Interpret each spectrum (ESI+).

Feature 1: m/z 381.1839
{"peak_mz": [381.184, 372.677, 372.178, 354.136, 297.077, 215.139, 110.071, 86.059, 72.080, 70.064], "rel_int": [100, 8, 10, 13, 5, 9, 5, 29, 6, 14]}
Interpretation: By mass alone: 110.071 C5H8N3+, 86.059 C4H8NO+, 72.080 C4H10N+. Possible markers: 110.071 (histidine immonium). Observed at 198 s.

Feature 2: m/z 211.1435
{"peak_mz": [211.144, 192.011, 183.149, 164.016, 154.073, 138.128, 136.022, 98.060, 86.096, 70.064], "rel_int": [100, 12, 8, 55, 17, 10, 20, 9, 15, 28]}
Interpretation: The ion is C11H19N2O2+. Observed at 198 s.

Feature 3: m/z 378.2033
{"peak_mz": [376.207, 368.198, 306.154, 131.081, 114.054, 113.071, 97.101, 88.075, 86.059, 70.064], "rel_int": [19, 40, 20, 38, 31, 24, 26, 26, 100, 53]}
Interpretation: By mass alone: 131.081 C5H11N2O2+, 114.054 C5H8NO2+, 113.071 C5H9N2O+, 97.101 C7H13+, 88.075 C4H10NO+, 86.059 C4H8NO+. Observed at 199 s.

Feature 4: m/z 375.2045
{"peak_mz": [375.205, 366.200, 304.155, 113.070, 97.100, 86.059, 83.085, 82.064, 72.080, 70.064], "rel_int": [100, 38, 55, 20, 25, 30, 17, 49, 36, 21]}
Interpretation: By mass alone: 113.070 C5H9N2O+, 97.100 C7H13+, 86.059 C4H8NO+, 83.085 C6H11+, 82.064 C5H8N+. Observed at 202 s.

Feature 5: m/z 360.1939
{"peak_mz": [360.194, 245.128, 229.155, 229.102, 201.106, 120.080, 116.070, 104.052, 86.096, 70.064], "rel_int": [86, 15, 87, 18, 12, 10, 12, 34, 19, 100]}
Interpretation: C16H30N3O4S+; most likely C16H29N3O4S as [M+H]+. No structure assigned. Observed at 202 s.
Fragment ions: 360.194: precursor | 245.128: C14H17N2O2+ | 201.106: C9H17N2OS+ | 120.080: C8H10N+ | 116.070: C5H10NO2+ | 104.052: C4H10NS+ | 86.096: C5H12N+ | 70.064: C4H8N+
Ranked candidates for C16H29N3O4S [M+H]+: Met-Pro-Leu, CSCCC(N)C(=O)N1CCCC1C(=O)NC(CC(C)C)C(=O)O (20%) | Met-Pro-Ile, CCC(C)C(NC(=O)C1CCCN1C(=O)C(N)CCSC)C(=O)O (17%) | not listed (63%)

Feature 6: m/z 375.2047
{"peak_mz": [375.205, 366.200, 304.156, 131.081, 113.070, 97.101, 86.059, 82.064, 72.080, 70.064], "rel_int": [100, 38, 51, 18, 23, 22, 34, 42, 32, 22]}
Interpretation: By mass alone: 131.081 C5H11N2O2+, 113.070 C5H9N2O+, 97.101 C7H13+, 86.059 C4H8NO+, 82.064 C5H8N+, 70.064 C4H8N+. Possible markers: 70.064 (proline immonium). Observed at 203 s.

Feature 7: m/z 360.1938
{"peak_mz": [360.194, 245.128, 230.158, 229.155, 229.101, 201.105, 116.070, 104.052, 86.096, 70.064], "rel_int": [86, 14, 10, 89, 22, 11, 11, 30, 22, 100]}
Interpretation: C16H30N3O4S+; most likely C16H29N3O4S as [M+H]+. No structure assigned. Observed at 203 s.
Fragment ions: 360.194: precursor | 245.128: C14H17N2O2+ | 229.155: C11H21N2O3+ | 201.105: C9H17N2OS+ | 116.070: C5H10NO2+ | 104.052: C4H10NS+ | 86.096: C5H12N+ | 70.064: C4H8N+
Ranked candidates for C16H29N3O4S [M+H]+: Met-Pro-Ile, CCC(C)C(NC(=O)C1CCCN1C(=O)C(N)CCSC)C(=O)O (19%) | Met-Pro-Leu, CSCCC(N)C(=O)N1CCCC1C(=O)NC(CC(C)C)C(=O)O (8%) | Met-Ile-Pro, CCC(C)C(NC(=O)C(N)CCSC)C(=O)N1CCCC1C(=O)O (7%) | Met-Leu-Pro, CSCCC(N)C(=O)NC(CC(C)C)C(=O)N1CCCC1C(=O)O (3%) | not listed (63%)

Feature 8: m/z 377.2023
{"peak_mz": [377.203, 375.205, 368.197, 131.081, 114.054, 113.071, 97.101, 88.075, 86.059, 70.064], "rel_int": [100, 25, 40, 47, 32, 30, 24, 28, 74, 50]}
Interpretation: By mass alone: 131.081 C5H11N2O2+, 114.054 C5H8NO2+, 113.071 C5H9N2O+, 97.101 C7H13+, 88.075 C4H10NO+, 86.059 C4H8NO+, 70.064 C4H8N+. Possible markers: 70.064 (proline immonium). Observed at 206 s.

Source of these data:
Source: Burkholderia cenocepacia
MS platform: impact II
Run details: strain: J2315; medium: M9 minimal medium; genotype: wild type; method: positive mode, impact II; extract: C18 SPE
Study: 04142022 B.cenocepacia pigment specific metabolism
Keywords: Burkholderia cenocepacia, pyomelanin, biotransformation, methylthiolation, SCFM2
